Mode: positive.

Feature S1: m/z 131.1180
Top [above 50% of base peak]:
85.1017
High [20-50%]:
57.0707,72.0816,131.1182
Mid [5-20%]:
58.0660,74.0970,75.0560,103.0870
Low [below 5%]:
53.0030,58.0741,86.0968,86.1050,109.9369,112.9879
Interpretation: C6H15N2O+; most likely C6H14N2O as [M+H]+. No structure assigned. It comes off at 686 s.
Candidates for C6H14N2O [M+H]+, with the chance of each: 31% N-butyl-N-ethylnitrous amide, CCCCN(CC)N=O; 69% none of these
Fragment ions: 57.0707: C4H9+; 58.0660: C3H8N+; 72.0816: C4H10N+; 74.0970: C4H12N+; 75.0560: C2H7N2O+; 103.0870: C4H11N2O+; 131.1182: C6H15N2O+ precursor

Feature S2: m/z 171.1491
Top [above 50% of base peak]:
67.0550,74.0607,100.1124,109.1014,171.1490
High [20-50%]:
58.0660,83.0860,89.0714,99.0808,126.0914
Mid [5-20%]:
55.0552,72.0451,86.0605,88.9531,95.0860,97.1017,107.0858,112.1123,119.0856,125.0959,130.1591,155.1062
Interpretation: C9H19N2O+; most likely C9H18N2O as [M+H]+. No structure assigned. It comes off at 688 s.
Fragment ions: 55.0552: C4H7+; 58.0660: C3H8N+; 67.0550: C5H7+; 72.0451: C3H6NO+; 74.0607: C3H8NO+; 83.0860: C6H11+; 86.0605: C4H8NO+; 89.0714: C3H9N2O+; 95.0860: C7H11+; 97.1017: C7H13+; 99.0808: C6H11O+; 100.1124: C6H14N+; 107.0858: C8H11+; 109.1014: C8H13+; 112.1123: C7H14N+; 125.0959: C8H13O+; 126.0914: C7H12NO+; 171.1490: C9H19N2O+ precursor

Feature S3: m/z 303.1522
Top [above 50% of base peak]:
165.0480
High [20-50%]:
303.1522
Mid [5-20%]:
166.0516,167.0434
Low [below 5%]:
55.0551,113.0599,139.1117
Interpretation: C17H23N2OS+; most likely C17H22N2OS as [M+H]+. No structure assigned. Class: Benzimidazoles. It comes off at 702 s.
Fragment ions: 165.0480: C8H9N2S+; 303.1522: C17H23N2OS+ precursor

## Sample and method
Study organism: Water
Study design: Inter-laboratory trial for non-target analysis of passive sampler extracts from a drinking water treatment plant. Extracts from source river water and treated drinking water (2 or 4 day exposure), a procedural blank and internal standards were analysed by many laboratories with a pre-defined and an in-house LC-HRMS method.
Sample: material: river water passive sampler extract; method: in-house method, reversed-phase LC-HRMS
